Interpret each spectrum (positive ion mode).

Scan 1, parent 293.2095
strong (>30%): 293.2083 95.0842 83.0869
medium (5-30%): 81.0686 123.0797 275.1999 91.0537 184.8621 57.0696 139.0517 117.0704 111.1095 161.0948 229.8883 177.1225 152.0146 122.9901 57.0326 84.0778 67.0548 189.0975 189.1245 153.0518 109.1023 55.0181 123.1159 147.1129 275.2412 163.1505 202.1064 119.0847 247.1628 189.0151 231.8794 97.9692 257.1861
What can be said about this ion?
Low-mass fragments fit 123.1159 C9H15+, 119.0847 C9H11+, 91.0537 C7H7+, 57.0696 C4H9+, 55.0181 C3H3O+. Possible markers: 91.0537 (benzyl or tropylium).

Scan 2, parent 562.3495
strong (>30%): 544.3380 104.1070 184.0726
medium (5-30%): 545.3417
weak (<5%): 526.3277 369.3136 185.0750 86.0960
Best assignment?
Likely the lipid PC 20:2 (C28H52NO8P, [M+H]+).
Annotated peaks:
- 104.1070 C5H14NO+
- 184.0726 C5H15NO4P+
- 526.3277 C28H49NO6P+ (loss of 2 H2O)
- 544.3380 C28H51NO7P+ (loss of H2O)

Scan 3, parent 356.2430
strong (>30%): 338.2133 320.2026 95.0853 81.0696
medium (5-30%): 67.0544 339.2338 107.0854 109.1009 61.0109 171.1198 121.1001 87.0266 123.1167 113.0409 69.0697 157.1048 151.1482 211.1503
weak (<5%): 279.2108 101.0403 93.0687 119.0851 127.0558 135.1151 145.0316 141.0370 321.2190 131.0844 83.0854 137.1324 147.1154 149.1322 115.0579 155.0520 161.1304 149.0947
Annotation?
Best ion formula, uncertain: C19H34NO5+. Some main peaks are unassigned, so the spectrum may be mixed.

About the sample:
Organism: Homo sapiens
Instrument: 6545 Q-TOF LC/MS
Data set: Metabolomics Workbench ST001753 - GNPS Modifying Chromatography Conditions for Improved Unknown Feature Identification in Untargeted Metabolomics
Keywords: GNPS
Accession: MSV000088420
